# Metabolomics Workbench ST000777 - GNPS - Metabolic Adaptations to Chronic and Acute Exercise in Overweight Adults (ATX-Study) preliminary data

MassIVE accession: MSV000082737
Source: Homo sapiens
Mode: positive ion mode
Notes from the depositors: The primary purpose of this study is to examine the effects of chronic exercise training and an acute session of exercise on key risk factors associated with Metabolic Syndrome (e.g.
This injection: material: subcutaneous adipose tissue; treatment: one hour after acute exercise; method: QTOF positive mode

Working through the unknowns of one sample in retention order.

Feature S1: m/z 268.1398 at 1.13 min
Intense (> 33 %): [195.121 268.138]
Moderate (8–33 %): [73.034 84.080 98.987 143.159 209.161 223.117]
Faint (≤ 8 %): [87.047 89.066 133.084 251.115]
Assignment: Losses from the precursor: NH3 to 251.115. Fragments with one fitting formula: 84.080 C5H10N+. Commonly read as 84.080 (lysine or pipecolate immonium), though other structures fit.

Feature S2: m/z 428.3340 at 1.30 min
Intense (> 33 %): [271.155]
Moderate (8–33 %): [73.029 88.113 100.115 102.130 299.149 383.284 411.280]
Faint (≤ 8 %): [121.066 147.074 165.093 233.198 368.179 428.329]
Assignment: Fragments with one fitting formula: 121.066 C8H9O+, 88.113 C5H14N+, 73.029 C3H5O2+. Formula candidates: C24H46NO5+ (score 0.23, explains 41%).

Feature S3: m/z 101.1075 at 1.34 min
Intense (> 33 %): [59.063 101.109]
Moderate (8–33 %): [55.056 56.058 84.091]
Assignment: Ion formula probably C5H13N2+. Possibly formed in the source.

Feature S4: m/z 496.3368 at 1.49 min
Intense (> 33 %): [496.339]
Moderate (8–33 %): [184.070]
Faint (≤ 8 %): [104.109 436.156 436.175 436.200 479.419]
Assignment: Ion formula probably C24H51NO7P+.

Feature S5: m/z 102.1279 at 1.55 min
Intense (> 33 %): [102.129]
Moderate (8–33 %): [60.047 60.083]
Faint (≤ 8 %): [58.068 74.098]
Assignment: Ion formula probably C6H16N+.

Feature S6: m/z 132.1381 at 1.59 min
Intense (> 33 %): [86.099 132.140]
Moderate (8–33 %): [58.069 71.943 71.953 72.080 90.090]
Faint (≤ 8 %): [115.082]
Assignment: Losses from the precursor: C3H6 to 90.090. Fragments with one fitting formula: 90.090 C4H12NO+.

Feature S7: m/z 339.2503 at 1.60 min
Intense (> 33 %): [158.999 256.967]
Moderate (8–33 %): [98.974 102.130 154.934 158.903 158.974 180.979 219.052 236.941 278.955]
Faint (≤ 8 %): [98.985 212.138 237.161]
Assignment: Ion formula probably C18H36NaO4+. Much of the strong signal is not assigned to this ion.

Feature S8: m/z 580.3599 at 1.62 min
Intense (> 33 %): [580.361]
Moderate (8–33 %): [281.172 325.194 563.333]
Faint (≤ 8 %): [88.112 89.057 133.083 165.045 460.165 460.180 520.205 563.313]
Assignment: Losses from the precursor: NH3 to 563.333. Fragments with one fitting formula: 88.112 C5H14N+.

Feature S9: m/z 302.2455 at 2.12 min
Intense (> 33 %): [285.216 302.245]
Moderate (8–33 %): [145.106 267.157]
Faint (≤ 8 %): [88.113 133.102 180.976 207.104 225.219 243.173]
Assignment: Losses from the precursor: C3H9N to 243.173. Fragments with one fitting formula: 88.113 C5H14N+.

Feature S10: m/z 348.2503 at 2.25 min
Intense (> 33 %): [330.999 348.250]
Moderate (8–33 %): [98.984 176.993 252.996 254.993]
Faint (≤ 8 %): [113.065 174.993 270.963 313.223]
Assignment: Ion formula probably C19H35NNaO3+. Another ion of the same compound would help confirm this.

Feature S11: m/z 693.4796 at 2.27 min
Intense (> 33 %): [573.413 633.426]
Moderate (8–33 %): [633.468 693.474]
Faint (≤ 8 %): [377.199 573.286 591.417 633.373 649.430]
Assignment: Formula candidates: C35H70N2O9P+ (score 0.11, explains 88%).

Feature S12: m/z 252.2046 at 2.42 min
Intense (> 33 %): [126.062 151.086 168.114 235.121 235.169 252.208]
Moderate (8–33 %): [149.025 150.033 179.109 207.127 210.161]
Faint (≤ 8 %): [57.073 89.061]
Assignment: Ion formula probably C14H26N3O+.

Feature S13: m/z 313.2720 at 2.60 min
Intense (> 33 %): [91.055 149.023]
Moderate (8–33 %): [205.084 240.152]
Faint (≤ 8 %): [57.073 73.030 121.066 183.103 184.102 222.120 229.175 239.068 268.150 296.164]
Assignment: Ion formula probably C19H37O3+. Possibly formed in the source.

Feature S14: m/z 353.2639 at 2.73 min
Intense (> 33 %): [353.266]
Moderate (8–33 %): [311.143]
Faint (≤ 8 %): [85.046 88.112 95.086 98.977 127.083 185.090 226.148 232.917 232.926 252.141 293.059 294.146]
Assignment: Fragments with one fitting formula: 95.086 C7H11+, 88.112 C5H14N+.

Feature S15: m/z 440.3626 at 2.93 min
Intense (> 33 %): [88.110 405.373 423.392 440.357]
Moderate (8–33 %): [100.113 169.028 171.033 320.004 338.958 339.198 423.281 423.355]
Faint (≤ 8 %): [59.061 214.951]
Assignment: Fragments with one fitting formula: 100.113 C6H14N+, 59.061 C2H7N2+.

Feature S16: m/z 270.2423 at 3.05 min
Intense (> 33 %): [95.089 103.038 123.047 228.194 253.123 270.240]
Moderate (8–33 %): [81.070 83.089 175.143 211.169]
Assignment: Composition C16H32NO2+; not identified further.

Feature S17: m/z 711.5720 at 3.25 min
Intense (> 33 %): [367.282 [C20H40NaO4+]]
Moderate (8–33 %): [711.575 [C40H80NaO8+ precursor]]
Faint (≤ 8 %): [329.246 591.515 607.283 651.540]
Assignment: A weak lead: MG 17:0, C20H40O4, [2M+Na]+. Another ion of the same compound would help confirm this.

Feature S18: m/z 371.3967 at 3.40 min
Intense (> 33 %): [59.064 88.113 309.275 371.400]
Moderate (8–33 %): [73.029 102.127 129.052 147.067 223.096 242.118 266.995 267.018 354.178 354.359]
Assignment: Fragments with one fitting formula: 102.127 C6H16N+, 88.113 C5H14N+, 73.029 C3H5O2+.

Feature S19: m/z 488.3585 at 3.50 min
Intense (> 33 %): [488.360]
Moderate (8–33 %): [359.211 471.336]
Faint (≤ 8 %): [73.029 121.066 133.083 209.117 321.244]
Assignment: Fragments with one fitting formula: 121.066 C8H9O+, 73.029 C3H5O2+.

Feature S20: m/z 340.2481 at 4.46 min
Intense (> 33 %): [211.097 [C11H15O4+] 340.247 [C19H34NO4+ precursor]]
Moderate (8–33 %): [73.028 [C3H5O2+] 305.306 323.330]
Faint (≤ 8 %): [57.073 95.086 [C7H11+] 113.133 [C8H17+] 121.061 280.057 305.211 [C19H29O3+ (loss of H2O + NH3)] 323.322]
Assignment: Ion formula probably C19H34NO4+.

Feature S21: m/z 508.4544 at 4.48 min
Intense (> 33 %): [491.434 [C28H59O6+ (loss of NH3)]]
Moderate (8–33 %): [224.016 239.148 [C10H23O6+] 361.311]
Faint (≤ 8 %): [88.115 191.114]
Assignment: Tentatively 2-[2-[2-[2-(2-octadecoxyethoxy)ethoxy]ethoxy]ethoxy]ethanol, CCCCCCCCCCCCCCCCCCOCCOCCOCCOCCOCCO or a related isomer (C28H58O6, [M+NH4]+).
Candidates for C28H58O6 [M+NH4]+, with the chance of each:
- 0.52 2-[2-[2-[2-(2-octadecoxyethoxy)ethoxy]ethoxy]ethoxy]ethanol, CCCCCCCCCCCCCCCCCCOCCOCCOCCOCCOCCO
- 0.03 CC(C)CCCCCCCCCCCCCCCOCCOCCOCCOCCOCCO
- 0.45 not listed

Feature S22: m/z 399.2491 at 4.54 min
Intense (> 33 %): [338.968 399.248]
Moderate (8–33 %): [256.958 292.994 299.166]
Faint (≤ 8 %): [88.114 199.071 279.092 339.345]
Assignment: Ion formula probably C18H40O7P+. Much of the strong signal is not assigned to this ion.

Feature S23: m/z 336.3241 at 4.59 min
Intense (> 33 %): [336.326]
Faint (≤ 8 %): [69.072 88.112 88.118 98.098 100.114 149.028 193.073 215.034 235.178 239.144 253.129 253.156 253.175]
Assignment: Fragments with one fitting formula: 88.112 C5H14N+.

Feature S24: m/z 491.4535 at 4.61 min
Intense (> 33 %): [491.455 [C31H59N2O2+ precursor]]
Moderate (8–33 %): [418.369 [C27H48NO2+ (loss of C4H11N)]]
Faint (≤ 8 %): [83.085 [C6H11+] 84.082 100.114 101.113 123.117 [C9H15+] 352.319 [C22H42NO2+] 390.370 400.363 474.317]
Assignment: Tentatively CCCCCCCCCCCCCCCCCCC1CC(=O)N(C2CC(C)(C)NC(C)(C)C2)C1=O or a related isomer (C31H58N2O2, [M+H]+).
Candidates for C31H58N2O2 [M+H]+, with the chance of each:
- 0.70 CCCCCCCCCCCCCCCCCCC1CC(=O)N(C2CC(C)(C)NC(C)(C)C2)C1=O
- 0.30 not listed

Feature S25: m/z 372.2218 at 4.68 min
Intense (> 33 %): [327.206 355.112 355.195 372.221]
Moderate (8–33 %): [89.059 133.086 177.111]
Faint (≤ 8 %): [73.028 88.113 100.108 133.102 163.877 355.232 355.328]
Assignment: Ion C15H34NO9+, likely [M+NH4]+ of C15H30O9; structure open.

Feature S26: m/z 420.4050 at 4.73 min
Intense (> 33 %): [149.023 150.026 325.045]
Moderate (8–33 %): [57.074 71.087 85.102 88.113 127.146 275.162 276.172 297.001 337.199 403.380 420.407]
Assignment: Ion C24H54NO4+, likely [M+NH4]+ of C24H50O4; structure open.

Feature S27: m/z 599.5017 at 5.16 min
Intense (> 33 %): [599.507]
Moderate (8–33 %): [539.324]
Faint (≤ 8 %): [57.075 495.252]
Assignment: Ion formula probably C39H67O4+.

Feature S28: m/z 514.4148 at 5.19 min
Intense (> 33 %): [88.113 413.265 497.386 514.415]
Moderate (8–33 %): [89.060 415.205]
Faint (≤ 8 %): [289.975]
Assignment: Fragments with one fitting formula: 89.060 C4H9O2+, 88.113 C5H14N+. Commonly read as 89.060 (polyethylene glycol unit), though other structures fit.

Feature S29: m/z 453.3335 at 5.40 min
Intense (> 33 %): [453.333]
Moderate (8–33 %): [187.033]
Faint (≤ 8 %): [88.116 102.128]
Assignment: Ion formula probably C28H46NaO3+. Another ion of the same compound would help confirm this.
